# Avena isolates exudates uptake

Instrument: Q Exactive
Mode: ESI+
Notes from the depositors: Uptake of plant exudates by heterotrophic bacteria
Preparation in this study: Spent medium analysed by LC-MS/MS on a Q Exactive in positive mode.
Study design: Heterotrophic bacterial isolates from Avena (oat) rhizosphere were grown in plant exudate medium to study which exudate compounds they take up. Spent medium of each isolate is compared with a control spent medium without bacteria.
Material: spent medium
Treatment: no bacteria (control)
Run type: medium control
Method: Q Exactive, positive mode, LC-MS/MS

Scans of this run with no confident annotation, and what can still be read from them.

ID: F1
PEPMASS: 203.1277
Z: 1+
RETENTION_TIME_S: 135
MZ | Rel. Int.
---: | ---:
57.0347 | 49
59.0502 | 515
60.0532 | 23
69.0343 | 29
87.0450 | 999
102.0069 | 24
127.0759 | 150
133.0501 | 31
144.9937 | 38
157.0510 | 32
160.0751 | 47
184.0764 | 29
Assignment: Low-mass fragments fit 127.0759 C7H11O2+, 87.0450 C4H7O2+, 59.0502 C3H7O+.

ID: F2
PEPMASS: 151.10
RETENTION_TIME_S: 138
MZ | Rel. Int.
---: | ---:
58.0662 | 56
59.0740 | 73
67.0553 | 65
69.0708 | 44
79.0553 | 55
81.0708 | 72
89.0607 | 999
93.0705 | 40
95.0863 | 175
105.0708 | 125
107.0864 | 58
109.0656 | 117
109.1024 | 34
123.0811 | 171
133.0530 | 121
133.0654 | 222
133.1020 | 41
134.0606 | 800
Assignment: Low-mass fragments fit 123.0811 C8H11O+, 109.0656 C7H9O+, 107.0864 C8H11+, 105.0708 C8H9+, 95.0863 C7H11+, 81.0708 C6H9+, 79.0553 C6H7+, 58.0662 C3H8N+.

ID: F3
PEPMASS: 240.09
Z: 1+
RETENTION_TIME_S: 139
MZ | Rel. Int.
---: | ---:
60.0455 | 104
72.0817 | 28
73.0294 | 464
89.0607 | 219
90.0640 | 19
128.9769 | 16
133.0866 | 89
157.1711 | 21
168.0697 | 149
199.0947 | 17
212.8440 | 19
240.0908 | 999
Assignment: Low-mass fragments fit 133.0866 C6H13O3+, 89.0607 C4H9O2+, 73.0294 C3H5O2+, 72.0817 C4H10N+, 60.0455 C2H6NO+. Commonly read as 133.0866 (polyethylene glycol unit), 89.0607 (polyethylene glycol unit), though other structures fit.

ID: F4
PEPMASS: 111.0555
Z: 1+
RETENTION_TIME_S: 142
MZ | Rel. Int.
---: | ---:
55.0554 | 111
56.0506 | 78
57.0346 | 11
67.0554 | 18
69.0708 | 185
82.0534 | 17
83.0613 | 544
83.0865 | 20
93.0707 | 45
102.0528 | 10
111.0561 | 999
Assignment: Low-mass fragments fit 83.0613 C4H7N2+, 56.0506 C3H6N+.

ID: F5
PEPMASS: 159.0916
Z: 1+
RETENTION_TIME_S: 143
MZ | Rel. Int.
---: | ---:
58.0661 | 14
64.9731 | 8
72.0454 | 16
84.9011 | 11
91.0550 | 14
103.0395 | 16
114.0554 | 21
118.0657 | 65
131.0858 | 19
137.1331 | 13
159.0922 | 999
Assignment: Low-mass fragments fit 131.0858 C10H11+, 118.0657 C8H8N+, 91.0550 C7H7+, 58.0661 C3H8N+. Commonly read as 91.0550 (benzyl or tropylium), though other structures fit.

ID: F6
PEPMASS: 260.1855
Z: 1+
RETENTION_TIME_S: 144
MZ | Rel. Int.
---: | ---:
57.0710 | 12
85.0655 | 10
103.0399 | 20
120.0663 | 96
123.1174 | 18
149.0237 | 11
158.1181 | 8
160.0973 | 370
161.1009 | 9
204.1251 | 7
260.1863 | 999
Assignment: Low-mass fragments fit 120.0663 C4H10NO3+, 103.0399 C4H7O3+.

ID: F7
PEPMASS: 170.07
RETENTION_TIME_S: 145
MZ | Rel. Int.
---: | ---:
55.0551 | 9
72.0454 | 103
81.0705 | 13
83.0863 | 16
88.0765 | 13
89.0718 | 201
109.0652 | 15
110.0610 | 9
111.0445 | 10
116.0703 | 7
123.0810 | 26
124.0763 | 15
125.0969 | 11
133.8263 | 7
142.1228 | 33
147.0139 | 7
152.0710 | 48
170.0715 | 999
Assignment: Low-mass fragments fit 124.0763 C7H10NO+, 109.0652 C7H9O+, 89.0718 C3H9N2O+, 88.0765 C4H10NO+.

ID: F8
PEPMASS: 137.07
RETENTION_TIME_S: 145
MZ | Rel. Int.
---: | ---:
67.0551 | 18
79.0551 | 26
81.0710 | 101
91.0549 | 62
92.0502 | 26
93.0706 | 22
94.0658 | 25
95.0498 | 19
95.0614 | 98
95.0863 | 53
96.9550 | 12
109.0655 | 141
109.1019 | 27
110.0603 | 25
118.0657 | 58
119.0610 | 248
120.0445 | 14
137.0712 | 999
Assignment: Low-mass fragments fit 119.0610 C7H7N2+, 109.0655 C7H9O+, 95.0614 C5H7N2+, 95.0498 C6H7O+, 94.0658 C6H8N+, 93.0706 C7H9+, 92.0502 C6H6N+, 91.0549 C7H7+, 79.0551 C6H7+, 67.0551 C5H7+. Commonly read as 91.0549 (benzyl or tropylium), though other structures fit.

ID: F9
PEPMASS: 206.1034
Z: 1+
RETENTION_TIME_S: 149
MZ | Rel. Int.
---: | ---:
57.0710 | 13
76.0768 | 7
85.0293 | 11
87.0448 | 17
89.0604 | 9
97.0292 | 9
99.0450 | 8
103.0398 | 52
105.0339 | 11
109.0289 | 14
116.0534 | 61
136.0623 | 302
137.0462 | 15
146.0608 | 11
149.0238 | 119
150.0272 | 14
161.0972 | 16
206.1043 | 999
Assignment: Low-mass fragments fit 136.0623 C5H6N5+, 103.0398 C4H7O3+, 87.0448 C4H7O2+. Commonly read as 136.0623 (protonated adenine), though other structures fit.

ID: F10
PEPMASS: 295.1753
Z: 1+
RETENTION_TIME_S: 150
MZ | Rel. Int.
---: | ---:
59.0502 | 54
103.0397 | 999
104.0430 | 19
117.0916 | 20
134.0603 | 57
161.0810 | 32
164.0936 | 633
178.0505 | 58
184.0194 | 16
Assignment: Low-mass fragments fit 103.0397 C4H7O3+, 59.0502 C3H7O+.

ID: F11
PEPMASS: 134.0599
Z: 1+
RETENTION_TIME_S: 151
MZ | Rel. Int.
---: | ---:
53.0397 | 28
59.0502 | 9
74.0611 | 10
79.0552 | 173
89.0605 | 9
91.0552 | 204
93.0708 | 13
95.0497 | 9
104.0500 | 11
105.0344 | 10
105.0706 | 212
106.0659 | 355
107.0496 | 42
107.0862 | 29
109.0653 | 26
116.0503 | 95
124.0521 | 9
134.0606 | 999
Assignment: Low-mass fragments fit 116.0503 C8H6N+, 107.0496 C7H7O+, 106.0659 C7H8N+, 91.0552 C7H7+, 79.0552 C6H7+, 53.0397 C4H5+. Commonly read as 91.0552 (benzyl or tropylium), though other structures fit.

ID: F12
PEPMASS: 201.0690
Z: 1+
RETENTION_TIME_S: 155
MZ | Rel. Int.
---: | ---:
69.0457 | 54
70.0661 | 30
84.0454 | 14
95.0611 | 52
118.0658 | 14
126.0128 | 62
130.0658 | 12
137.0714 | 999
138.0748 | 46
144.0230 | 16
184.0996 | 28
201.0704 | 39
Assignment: Low-mass fragments fit 95.0611 C5H7N2+, 69.0457 C3H5N2+.

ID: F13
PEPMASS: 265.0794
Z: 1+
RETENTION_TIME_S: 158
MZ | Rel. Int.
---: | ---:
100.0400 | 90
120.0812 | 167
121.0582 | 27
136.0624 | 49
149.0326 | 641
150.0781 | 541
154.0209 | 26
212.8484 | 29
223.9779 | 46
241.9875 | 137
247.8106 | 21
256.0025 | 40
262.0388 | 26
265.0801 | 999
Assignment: Low-mass fragments fit 100.0400 C4H6NO2+.

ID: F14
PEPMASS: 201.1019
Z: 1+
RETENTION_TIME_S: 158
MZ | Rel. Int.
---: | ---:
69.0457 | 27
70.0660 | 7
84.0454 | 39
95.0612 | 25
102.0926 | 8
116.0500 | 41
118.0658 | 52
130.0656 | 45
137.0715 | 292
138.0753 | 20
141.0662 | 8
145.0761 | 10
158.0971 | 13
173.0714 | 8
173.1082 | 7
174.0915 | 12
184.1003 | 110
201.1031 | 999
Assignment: Low-mass fragments fit 137.0715 C7H9N2O+, 130.0656 C9H8N+, 118.0658 C8H8N+, 116.0500 C8H6N+, 95.0612 C5H7N2+, 84.0454 C4H6NO+, 69.0457 C3H5N2+. Commonly read as 130.0656 (indole methylene), though other structures fit.

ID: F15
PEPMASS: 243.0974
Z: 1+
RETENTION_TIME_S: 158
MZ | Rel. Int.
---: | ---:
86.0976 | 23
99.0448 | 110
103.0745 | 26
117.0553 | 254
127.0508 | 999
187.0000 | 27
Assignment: Low-mass fragments fit 127.0508 C5H7N2O2+, 117.0553 C5H9O3+, 99.0448 C5H7O2+.

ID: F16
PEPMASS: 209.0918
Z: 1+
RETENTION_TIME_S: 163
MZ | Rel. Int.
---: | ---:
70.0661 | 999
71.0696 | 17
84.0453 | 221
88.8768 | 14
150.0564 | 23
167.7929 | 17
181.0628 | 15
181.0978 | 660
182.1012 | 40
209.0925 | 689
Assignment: Low-mass fragments fit 84.0453 C4H6NO+, 70.0661 C4H8N+. Commonly read as 84.0453 (glutamate or glutamine fragment), 70.0661 (proline immonium), though other structures fit.

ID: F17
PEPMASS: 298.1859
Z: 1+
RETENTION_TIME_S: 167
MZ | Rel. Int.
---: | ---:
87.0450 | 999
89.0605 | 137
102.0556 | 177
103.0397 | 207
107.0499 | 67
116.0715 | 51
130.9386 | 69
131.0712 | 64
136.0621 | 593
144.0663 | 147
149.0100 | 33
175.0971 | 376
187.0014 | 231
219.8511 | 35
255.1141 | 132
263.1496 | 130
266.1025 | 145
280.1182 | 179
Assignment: Low-mass fragments fit 116.0715 C5H10NO2+, 107.0499 C7H7O+, 102.0556 C4H8NO2+, 89.0605 C4H9O2+, 87.0450 C4H7O2+.

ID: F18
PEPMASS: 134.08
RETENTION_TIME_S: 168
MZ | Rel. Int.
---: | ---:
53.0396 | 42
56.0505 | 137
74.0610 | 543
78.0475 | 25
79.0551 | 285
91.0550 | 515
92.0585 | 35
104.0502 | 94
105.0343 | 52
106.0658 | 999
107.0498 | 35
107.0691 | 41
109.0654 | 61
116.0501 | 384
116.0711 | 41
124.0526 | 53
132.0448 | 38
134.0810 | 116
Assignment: No annotation.

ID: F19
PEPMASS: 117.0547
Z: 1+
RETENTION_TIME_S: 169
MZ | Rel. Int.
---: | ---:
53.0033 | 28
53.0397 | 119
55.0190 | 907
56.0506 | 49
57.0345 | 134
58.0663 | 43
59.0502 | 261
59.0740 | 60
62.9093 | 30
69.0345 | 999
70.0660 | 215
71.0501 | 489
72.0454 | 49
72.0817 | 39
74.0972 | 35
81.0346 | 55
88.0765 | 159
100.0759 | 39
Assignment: Low-mass fragments fit 71.0501 C4H7O+, 69.0345 C4H5O+, 59.0502 C3H7O+, 57.0345 C3H5O+.

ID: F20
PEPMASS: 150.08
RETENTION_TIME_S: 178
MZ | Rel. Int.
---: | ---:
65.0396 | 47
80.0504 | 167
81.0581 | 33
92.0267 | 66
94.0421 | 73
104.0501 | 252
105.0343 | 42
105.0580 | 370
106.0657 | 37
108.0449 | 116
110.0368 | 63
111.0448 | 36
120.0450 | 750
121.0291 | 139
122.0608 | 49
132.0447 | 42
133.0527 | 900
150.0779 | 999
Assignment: Low-mass fragments fit 122.0608 C7H8NO+, 108.0449 C6H6NO+, 104.0501 C7H6N+, 80.0504 C5H6N+.

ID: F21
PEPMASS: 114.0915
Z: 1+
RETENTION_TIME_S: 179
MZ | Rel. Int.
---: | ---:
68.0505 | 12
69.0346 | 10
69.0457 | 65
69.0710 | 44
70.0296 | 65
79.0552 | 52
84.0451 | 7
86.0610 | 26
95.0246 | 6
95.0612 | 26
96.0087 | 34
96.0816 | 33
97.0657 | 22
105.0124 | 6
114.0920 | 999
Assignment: Low-mass fragments fit 97.0657 C6H9O+, 96.0816 C6H10N+, 86.0610 C4H8NO+, 84.0451 C4H6NO+, 70.0296 C3H4NO+, 69.0710 C5H9+, 69.0457 C3H5N2+, 69.0346 C4H5O+, 68.0505 C4H6N+.

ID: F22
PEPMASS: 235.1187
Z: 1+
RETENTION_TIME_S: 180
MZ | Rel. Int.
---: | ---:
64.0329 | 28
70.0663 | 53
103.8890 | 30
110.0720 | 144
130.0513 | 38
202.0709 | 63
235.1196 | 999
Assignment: Low-mass fragments fit 70.0663 C4H8N+. Commonly read as 70.0663 (proline immonium), though other structures fit.

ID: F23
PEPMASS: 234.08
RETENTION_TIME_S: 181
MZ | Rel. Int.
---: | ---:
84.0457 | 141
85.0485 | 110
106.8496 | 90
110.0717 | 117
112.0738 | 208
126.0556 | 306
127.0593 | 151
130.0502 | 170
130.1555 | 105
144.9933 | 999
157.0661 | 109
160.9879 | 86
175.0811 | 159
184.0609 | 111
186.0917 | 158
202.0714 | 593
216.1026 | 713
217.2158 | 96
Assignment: Low-mass fragments fit 130.0502 C5H8NO3+, 126.0556 C6H8NO2+.

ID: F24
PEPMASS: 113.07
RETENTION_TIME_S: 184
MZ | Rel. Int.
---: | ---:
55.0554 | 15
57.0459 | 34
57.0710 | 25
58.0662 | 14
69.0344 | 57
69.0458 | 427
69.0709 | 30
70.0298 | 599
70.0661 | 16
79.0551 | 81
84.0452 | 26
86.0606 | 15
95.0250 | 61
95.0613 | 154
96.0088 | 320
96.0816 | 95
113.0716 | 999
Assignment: Low-mass fragments fit 95.0613 C5H7N2+, 70.0298 C3H4NO+, 69.0709 C5H9+, 69.0458 C3H5N2+, 69.0344 C4H5O+.

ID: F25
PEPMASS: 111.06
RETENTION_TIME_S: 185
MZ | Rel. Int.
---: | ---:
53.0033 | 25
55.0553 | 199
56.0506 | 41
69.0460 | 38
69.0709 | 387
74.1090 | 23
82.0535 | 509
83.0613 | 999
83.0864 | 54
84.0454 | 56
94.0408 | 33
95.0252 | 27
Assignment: No annotation.
